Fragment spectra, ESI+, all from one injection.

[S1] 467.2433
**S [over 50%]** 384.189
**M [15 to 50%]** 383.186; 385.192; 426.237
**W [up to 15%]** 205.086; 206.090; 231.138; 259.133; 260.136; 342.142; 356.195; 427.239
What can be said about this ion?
Tentative composition C28H35O6+. A better scan would help confirm this. Eluted at 5.5 min.

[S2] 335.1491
**S [over 50%]** 265.108 [C14H17O5+ (C4H6O lost)]; 317.175
**M [15 to 50%]** 85.065 [C5H9O+]; 95.049 [C6H7O+]; 97.065 [C6H9O+]; 101.060 [C5H9O2+]; 127.076 [C7H11O2+]; 155.071 [C8H11O3+ (C10H12O3 lost)]; 233.082 [C13H13O4+ (C5H10O2 lost)]; 318.178
**W [up to 15%]** 67.055 [C5H7+]; 71.050 [C4H7O+]; 85.070; 99.044 [C5H7O2+]; 109.065 [C7H9O+]; 111.081 [C7H11O+]; 115.075 [C6H11O2+]; 123.081; 125.060 [C7H9O2+]; 128.163; 205.086 [C12H13O3+ (C6H10O3 lost)]; 223.097 [C12H15O4+ (C6H8O2 lost)]; 229.798
Which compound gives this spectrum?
Tentative composition C18H23O6+. This ion alone may not settle the call. Estimated probability 0.76. Eluted at 5.5 min.

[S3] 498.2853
**S [over 50%]** 383.186 [C23H27O5+ (C6H13NO lost)]
**M [15 to 50%]** 425.233 [C26H33O5+ (C3H7NO lost)]
**W [up to 15%]** 193.087 [C11H13O3+]; 205.086 [C12H13O3+]; 220.147; 259.133 [C16H19O3+]; 341.138 [C20H21O5+ (C9H19NO lost)]; 384.189; 426.237
Annotation?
Tentative composition C29H40NO6+. Estimated probability 0.62. Eluted at 5.5 min.

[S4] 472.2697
**S [over 50%]** 312.172 [C20H24O3+•]
**M [15 to 50%]** 270.125 [C17H18O3+•]; 285.149 [C18H21O3+ (C9H17NO3 lost)]; 313.176
**W [up to 15%]** 179.071 [C10H11O3+]; 241.122 [C16H17O2+]; 242.125; 269.118 [C17H17O3+]; 271.129; 286.153; 288.135; 297.149 [C19H21O3+ (C8H17NO3 lost)]; 298.152; 311.165 [C20H23O3+ (C7H15NO3 lost)]; 330.183; 339.196 [C22H27O3+ (C5H11NO3 lost)]
What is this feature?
Ion C27H38NO6+, likely [M+NH4]+ of C27H34O6; structure open. Estimated probability 0.87. Eluted at 5.5 min.

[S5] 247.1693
**S [over 50%]** 229.159 [C16H21O+ (H2O lost)]
**M [15 to 50%]** 189.128 [C13H17O+ (C3H6O lost)]; 247.169 [C16H23O2+ precursor]
**W [up to 15%]** 124.087; 230.163
Annotation?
Tentative composition C16H23O2+. The call may need more than this one scan. Estimated probability 0.72. Eluted at 5.5 min.

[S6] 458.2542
**S [over 50%]** 161.096 [C11H13O+]
**M [15 to 50%]** 71.050 [C4H7O+]; 203.143 [C14H19O+]; 205.086 [C12H13O3+]; 233.081 [C13H13O4+]; 247.134 [C15H19O3+]; 275.128 [C16H19O4+ (C10H17NO2 lost)]; 277.144 [C16H21O4+ (C10H15NO2 lost)]
**W [up to 15%]** 53.048; 161.995; 177.092 [C11H13O2+]; 177.226; 235.097 [C13H15O4+]; 256.765; 292.716; 311.131; 311.377; 314.178; 327.122; 369.170 [C22H25O5+ (C4H11NO lost)]; 371.184; 450.652
What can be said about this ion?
Tentative composition C26H36NO6+. A better scan would help confirm this. Estimated probability 0.74. Eluted at 5.5 min.

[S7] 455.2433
**S [over 50%]** 367.190 [C23H27O4+ (C4H8O2 lost)]; 395.223 [C25H31O4+ (C2H4O2 lost)]; 412.188 [C24H28O6+•]; 413.192; 437.233 [C27H33O5+ (H2O lost)]
**M [15 to 50%]** 268.147 [C18H20O2+•]; 312.172 [C20H24O3+•]; 349.215 [C24H29O2+ (C3H6O4 lost)]; 353.177 [C22H25O4+ (C5H10O2 lost)]; 368.194; 396.225; 438.237; 455.242 [C27H35O6+ precursor]
**W [up to 15%]** 241.123 [C16H17O2+]; 269.118 [C17H17O3+ (C10H18O3 lost)]; 269.150; 270.126; 294.162; 297.150 [C19H21O3+ (C8H14O3 lost)]; 307.169 [C21H23O2+ (C6H12O4 lost)]; 311.165 [C20H23O3+ (C7H12O3 lost)]; 313.176; 323.199; 325.180 [C21H25O3+ (C6H10O3 lost)]; 350.221; 351.160 [C22H23O4+ (C5H12O2 lost)]; 367.228 [C24H31O3+ (C3H4O3 lost)]; 409.237 [C26H33O4+ (CH2O2 lost)]
Best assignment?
Ion C27H35O6+, likely [M+H]+ of C27H34O6; structure open. Estimated probability 0.85. Eluted at 5.5 min.

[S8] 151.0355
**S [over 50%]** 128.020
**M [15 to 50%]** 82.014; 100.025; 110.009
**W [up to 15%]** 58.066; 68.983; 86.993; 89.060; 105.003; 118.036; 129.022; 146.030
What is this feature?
Reads as magnesium adduct ion (MgC5H7N2O2+). Estimated probability 0.79. Eluted at 5.6 min.

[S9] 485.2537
**S [over 50%]** 259.133 [C16H19O3+]
**M [15 to 50%]** 189.092 [C12H13O2+]; 193.087 [C11H13O3+]; 193.123 [C12H17O2+]; 203.107 [C13H15O2+]; 205.086 [C12H13O3+]; 217.086 [C13H13O3+]; 220.146 [C14H20O2+•]; 231.102 [C14H15O3+]; 231.137; 235.097 [C13H15O4+]; 260.137; 277.144 [C16H21O4+]; 337.143 [C21H21O4+ (C7H16O3 lost)]; 355.154 [C21H23O5+ (C7H14O2 lost)]; 383.186 [C23H27O5+ (C5H10O2 lost)]; 384.189; 397.201 [C24H29O5+ (C4H8O2 lost)]; 425.234 [C26H33O5+ (C2H4O2 lost)]; 426.237
**W [up to 15%]** 151.076 [C9H11O2+]; 177.092 [C11H13O2+]; 179.107 [C11H15O2+]; 205.122 [C13H17O2+]; 232.105; 278.148; 336.135; 338.147
Annotation?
Ion C28H37O7+, likely [M+H]+ of C28H36O7; structure open. Estimated probability 0.87. Eluted at 5.6 min.
Possible structures for C28H36O7 [M+H]+ (probability): CCCc1c(OCCCOc2ccc(C(C)=O)c(OC)c2CCC)ccc2c1OC(C(=O)O)CC2, p=39%; other, p=61%

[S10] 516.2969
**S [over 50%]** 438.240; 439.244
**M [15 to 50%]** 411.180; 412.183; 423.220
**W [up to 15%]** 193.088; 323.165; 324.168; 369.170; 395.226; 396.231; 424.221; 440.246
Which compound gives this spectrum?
Ion C29H42NO7+, likely [M+NH4]+ of C29H38O7; structure open. Eluted at 5.6 min.

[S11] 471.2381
**S [over 50%]** 277.144 [C16H21O4+ (C11H14O3 lost)]; 330.183 [C20H26O4+•]; 424.221; 439.245
**M [15 to 50%]** 125.060 [C7H9O2+]; 179.107 [C11H15O2+]; 278.147; 287.128 [C17H19O4+ (C10H16O3 lost)]; 288.136 [C17H20O4+•]; 289.140; 312.171 [C20H24O3+•]; 331.187; 396.185; 412.184; 440.247
**W [up to 15%]** 97.065 [C6H9O+]; 139.076 [C8H11O2+]; 163.076 [C10H11O2+]; 256.109 [C16H16O3+•]; 270.125 [C17H18O3+•]; 273.112 [C16H17O4+ (C11H18O3 lost)]; 307.132; 313.176; 324.169; 329.174 [C20H25O4+ (C7H10O3 lost)]; 370.174; 395.186 [C24H27O5+ (C3H8O2 lost)]; 425.224
Best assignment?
Tentative composition C27H35O7+. This ion alone may not settle the call. Estimated probability 0.54. Eluted at 5.6 min.

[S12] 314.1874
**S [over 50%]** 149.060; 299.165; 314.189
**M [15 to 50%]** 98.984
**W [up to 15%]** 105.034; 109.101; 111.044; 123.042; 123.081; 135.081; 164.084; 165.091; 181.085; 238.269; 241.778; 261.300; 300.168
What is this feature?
Tentative formulas, best first: C18H24N3O2+ 0.54. The first would be C18H23N3O2 as [M+H]+. Assuming C18H24N3O2+: peaks explained: 165.091 C10H13O2+, 149.060 C9H9O2+, 135.081 C9H11O+, 111.044 C6H7O2+, 109.101 C8H13+, 105.034 C7H5O+. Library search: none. Eluted at 5.6 min.

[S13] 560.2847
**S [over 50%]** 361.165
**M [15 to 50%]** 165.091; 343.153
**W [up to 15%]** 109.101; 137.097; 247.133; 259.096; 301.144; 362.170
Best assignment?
Small ions: 137.097 C9H13O+, 109.101 C8H13+. Tentative formulas, best first: C28H43NNaO9+ 0.09. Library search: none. Eluted at 5.6 min.

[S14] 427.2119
**S [over 50%]** 165.091 [C10H13O2+]
**M [15 to 50%]** 175.076 [C11H11O2+]; 221.081 [C12H13O4+]; 233.118 [C14H17O3+ (C11H14O3 lost)]; 315.123 [C18H19O5+ (C7H12O lost)]; 357.170 [C21H25O5+ (C4H6O lost)]
**W [up to 15%]** 109.101 [C8H13+]; 123.044 [C7H7O2+]; 137.097 [C9H13O+]; 166.094; 217.123 [C14H17O2+]; 261.113 [C15H17O4+ (C10H14O2 lost)]; 262.121
Which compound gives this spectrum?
Tentative composition C25H31O6+. This ion alone may not settle the call. Estimated probability 0.61. Eluted at 5.6 min.

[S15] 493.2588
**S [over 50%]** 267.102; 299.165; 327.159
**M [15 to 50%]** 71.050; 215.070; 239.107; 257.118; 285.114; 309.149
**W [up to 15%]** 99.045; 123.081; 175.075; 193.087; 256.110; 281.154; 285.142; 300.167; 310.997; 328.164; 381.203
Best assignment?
Small ions: 99.045 C5H7O2+, 71.050 C4H7O+. No confident formula. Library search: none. Eluted at 5.7 min.

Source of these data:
Sample origin: Homo sapiens
Acquired on: Q Exactive
This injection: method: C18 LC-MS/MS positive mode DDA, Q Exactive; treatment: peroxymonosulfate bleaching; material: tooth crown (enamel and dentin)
Dataset: phase 3 300 human teeth samples
MassIVE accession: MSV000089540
